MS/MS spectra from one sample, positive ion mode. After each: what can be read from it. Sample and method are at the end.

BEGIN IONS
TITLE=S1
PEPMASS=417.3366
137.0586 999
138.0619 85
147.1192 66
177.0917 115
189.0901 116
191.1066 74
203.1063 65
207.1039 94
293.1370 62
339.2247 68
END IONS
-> Ion formula probably C27H45O3+. This scan alone may not settle the call. RT 7.1 min.

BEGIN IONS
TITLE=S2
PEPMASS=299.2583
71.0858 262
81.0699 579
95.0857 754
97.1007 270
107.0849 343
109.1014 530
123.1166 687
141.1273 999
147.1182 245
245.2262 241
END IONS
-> Tentatively 10-Oxooctadecanoic acid, CCCCCCCCC(=O)CCCCCCCCC(=O)O (C18H34O3, [M+H]+). Class: Fatty Acyls. RT 7.2 min.
Structure candidates for C18H34O3 [M+H]+, most likely first: 10-Oxooctadecanoic acid, CCCCCCCCC(=O)CCCCCCCCC(=O)O, p=0.65; something else, p=0.35
Peaks: 245.2262 C18H29+; 141.1273 C9H17O+; 123.1166 C9H15+; 109.1014 C8H13+; 107.0849 C8H11+; 97.1007 C7H13+; 95.0857 C7H11+; 81.0699 C6H9+; 71.0858 C5H11+

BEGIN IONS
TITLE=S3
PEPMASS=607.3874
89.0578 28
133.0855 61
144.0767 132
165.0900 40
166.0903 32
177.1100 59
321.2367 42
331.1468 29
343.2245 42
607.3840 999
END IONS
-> By mass alone: 144.0767 C5H10N3O2+, 133.0855 C6H13O3+. RT 7.3 min.

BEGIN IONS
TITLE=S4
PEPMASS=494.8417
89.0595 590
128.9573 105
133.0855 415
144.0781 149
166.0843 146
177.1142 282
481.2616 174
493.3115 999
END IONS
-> By mass alone: 133.0855 C6H13O3+, 89.0595 C4H9O2+. RT 7.3 min.

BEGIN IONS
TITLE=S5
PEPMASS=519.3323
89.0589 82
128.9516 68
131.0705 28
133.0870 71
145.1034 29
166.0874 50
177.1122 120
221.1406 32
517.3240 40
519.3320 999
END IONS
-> Ion formula probably C30H47O7+. RT 7.3 min.

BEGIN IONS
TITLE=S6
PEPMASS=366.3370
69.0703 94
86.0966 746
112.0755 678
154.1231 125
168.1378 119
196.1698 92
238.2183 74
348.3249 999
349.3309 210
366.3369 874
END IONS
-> Tentatively the lipid FA 18:1;O amide of piperidine (C23H43NO2, [M+H]+). RT 7.4 min.
Peaks: 366.3369 C23H44NO2+ precursor; 348.3249 C23H42NO+; 196.1698 C12H22NO+; 168.1378 C10H18NO+; 154.1231 C9H16NO+; 112.0755 C6H10NO+; 86.0966 C5H12N+; 69.0703 C5H9+

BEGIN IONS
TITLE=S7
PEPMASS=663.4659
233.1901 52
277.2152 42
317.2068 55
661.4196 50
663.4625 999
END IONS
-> Ion formula probably C33H68NaO11+. This ion alone may not settle the call. RT 7.4 min.

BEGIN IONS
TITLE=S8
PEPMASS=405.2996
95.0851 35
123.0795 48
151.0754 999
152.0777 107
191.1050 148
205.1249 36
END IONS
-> Likely 11'-Carboxy-gamma-chromanol, Cc1c(O)cc2c(c1C)OC(C)(CCCC(C)CCCC(C)CCC(=O)O)CC2 or a close isomer (C25H40O4, [M+H]+). Class: Prenol lipids. RT 7.4 min.
Structure candidates for C25H40O4 [M+H]+, most likely first: 11'-Carboxy-gamma-chromanol, Cc1c(O)cc2c(c1C)OC(C)(CCCC(C)CCCC(C)CCC(=O)O)CC2, p=0.71; something else, p=0.29
Peaks: 151.0754 C9H11O2+; 123.0795 C8H11O+

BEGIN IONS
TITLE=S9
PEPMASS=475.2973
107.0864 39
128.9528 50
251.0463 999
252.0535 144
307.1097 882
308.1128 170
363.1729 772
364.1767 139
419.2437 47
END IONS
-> Likely formula C28H43O4P ([M+H]+, ion C28H44O4P+). Class: Organic phosphoric acids and derivatives. RT 7.8 min.
Structure candidates for C28H43O4P [M+H]+, most likely first: bis(2,4-ditert-butylphenyl) hydrogen phosphate, CC(C)(C)c1ccc(OP(=O)(O)Oc2ccc(C(C)(C)C)cc2C(C)(C)C)c(C(C)(C)C)c1, p=0.30; bis(2,6-ditert-butylphenyl) hydrogen phosphate, CC(C)(C)c1cccc(C(C)(C)C)c1OP(=O)(O)Oc1c(C(C)(C)C)cccc1C(C)(C)C, p=0.07; CC(C)(C)CC(C)(C)c1ccc(OP(=O)(O)Oc2ccc(C(C)(C)CC(C)(C)C)cc2)cc1, p=0.04; bis(3,5-ditert-butylphenyl) hydrogen phosphate, CC(C)(C)c1cc(OP(=O)(O)Oc2cc(C(C)(C)C)cc(C(C)(C)C)c2)cc(C(C)(C)C)c1, p=0.03; something else, p=0.56
Peaks: 363.1729 C20H28O4P+; 307.1097 C16H20O4P+; 251.0463 C12H12O4P+

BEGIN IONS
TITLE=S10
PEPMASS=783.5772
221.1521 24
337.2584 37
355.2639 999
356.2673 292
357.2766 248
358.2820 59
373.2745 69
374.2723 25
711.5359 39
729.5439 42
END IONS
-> Ion formula probably C48H79O8+. The call may need more than this one scan. RT 8.0 min.
Structure candidates for C48H78O8 [M+H]+, most likely first: CC(CCC(=O)O)C1CCC2C3C(O)CC4CC(OC(=O)CCC(C)C5CCC6C7C(O)CC8CC(O)CCC8(C)C7CC(O)C56C)CCC4(C)C3CCC12C, p=0.27; CC(CCC(=O)OC1CCC2(C)C(C1)CC(O)C1C2CC(O)C2(C)C(C(C)CCC(=O)O)CCC12)C1CCC2C3CCC4CC(O)CCC4(C)C3CC(O)C12C, p=0.07; CC(CCC(=O)OC1CCC2(C)C(C1)CC(O)C1C2CC(O)C2(C)C(C(C)CCC(=O)O)CCC12)C1CCC2C3C(O)CC4CC(O)CCC4(C)C3CCC12C, p=0.04; something else, p=0.62
Peaks: 729.5439 C48H73O5+; 373.2745 C24H37O3+; 355.2639 C24H35O2+

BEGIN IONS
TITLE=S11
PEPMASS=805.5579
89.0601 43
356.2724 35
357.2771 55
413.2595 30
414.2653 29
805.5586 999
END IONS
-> Likely formula C48H78O8 ([M+Na]+, ion C48H78NaO8+). This ion alone may not settle the call. RT 8.0 min.
Peaks: 805.5586 C48H78NaO8+ precursor; 357.2771 C22H38NaO2+

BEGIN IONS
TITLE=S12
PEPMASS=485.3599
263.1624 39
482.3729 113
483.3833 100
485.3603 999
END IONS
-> Ion formula probably C29H50NaO4+. This ion alone may not settle the call. RT 8.2 min.

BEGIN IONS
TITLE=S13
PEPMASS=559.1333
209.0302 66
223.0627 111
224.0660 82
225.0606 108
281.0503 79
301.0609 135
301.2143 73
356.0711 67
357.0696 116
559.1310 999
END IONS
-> Reads as siloxane background ion. This scan alone may not settle the call. RT 8.3 min.

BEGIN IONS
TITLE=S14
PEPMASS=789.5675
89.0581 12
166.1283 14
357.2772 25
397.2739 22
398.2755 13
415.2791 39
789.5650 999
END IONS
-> Ion formula probably C48H78NaO7+. This scan alone may not settle the call. RT 8.8 min.

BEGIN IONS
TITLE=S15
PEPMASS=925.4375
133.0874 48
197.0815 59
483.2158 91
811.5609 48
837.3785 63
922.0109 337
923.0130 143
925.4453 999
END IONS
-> Ion formula probably C44H70NaO19+. This scan alone may not settle the call. RT 8.8 min.

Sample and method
Species: Homo sapiens
Instrument: maXis
Preparation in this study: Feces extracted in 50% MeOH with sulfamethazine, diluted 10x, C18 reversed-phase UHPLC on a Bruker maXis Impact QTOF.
Run details: material: feces; treatment: with buffer; extract: 50% methanol; clinical group: HIV infection with opioid and methamphetamine addiction; method: C18 RP-UHPLC, Bruker maXis Impact
Dataset: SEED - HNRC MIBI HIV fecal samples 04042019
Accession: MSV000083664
